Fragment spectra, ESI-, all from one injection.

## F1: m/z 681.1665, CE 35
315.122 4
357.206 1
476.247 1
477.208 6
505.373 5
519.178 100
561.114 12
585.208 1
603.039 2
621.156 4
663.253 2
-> Ion formula probably C30H33O18-. A better scan would help confirm this. Some main peaks are unassigned, so the spectrum may be mixed. Observed at 2365 s.

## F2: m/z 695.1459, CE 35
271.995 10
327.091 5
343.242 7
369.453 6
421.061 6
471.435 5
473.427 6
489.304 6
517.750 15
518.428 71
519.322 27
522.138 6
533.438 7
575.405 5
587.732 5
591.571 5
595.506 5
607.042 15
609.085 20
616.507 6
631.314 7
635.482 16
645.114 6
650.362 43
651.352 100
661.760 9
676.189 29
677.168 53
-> Ion formula probably C30H31O19-. Some main peaks are unassigned, so the spectrum may be mixed. Observed at 2369 s.

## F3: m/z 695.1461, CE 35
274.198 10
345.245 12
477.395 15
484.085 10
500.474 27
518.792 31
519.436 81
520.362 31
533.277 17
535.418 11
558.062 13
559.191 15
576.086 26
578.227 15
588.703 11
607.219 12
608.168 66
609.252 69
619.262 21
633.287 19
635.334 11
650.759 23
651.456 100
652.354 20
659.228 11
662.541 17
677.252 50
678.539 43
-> Ion formula probably C30H31O19-. A better scan would help confirm this. Some main peaks are unassigned, so the spectrum may be mixed. Observed at 2372 s.

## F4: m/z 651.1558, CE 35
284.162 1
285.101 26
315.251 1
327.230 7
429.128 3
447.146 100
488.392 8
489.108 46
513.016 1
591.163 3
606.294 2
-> Ion formula probably C29H31O17-. (p = 0.59). Observed at 2374 s.
Fragment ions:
m/z 447.146 C26H23O7-
Possible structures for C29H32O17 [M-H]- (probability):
0.19 2''-Acetylpaeonoside, CC(=O)OC1C(Oc2c(-c3ccc(O)cc3)oc3cc(OC4OC(CO)C(O)C(O)C4O)cc(O)c3c2=O)OC(CO)C(O)C1O
0.81 not listed

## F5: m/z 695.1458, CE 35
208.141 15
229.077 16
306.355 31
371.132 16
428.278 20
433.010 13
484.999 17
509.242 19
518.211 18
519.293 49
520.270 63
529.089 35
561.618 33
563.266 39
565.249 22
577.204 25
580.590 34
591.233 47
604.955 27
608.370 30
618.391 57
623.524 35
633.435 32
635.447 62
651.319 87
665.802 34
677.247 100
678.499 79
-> Ion formula probably C30H31O19-. A better scan would help confirm this. Some main peaks are unassigned, so the spectrum may be mixed. Observed at 2374 s.

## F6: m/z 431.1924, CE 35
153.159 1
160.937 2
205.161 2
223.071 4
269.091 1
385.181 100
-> Ion formula probably C20H31O10-. A better scan would help confirm this. Observed at 2375 s.

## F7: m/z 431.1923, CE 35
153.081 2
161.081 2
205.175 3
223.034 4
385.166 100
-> Ion formula probably C20H31O10-. A better scan would help confirm this. Some main peaks are unassigned, so the spectrum may be mixed. Observed at 2377 s.

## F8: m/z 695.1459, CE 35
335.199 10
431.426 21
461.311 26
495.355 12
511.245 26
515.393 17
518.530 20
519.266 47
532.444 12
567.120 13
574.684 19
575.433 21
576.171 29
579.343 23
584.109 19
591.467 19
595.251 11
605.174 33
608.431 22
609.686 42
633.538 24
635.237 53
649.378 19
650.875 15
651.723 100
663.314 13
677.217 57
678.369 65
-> Ion formula probably C30H31O19-. Some main peaks are unassigned, so the spectrum may be mixed. Observed at 2377 s.

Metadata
Listed for the study as a whole: Petroselinum crispum, blank sample
Mass spectrometer: LTQ-FT (Thermo Fisher Scientific)
Sample: tissue: shoot; cultivar: Paramount; treatment: greenhouse grown; organism: Petroselinum crispum
Title: LC-MS analysis of parsley
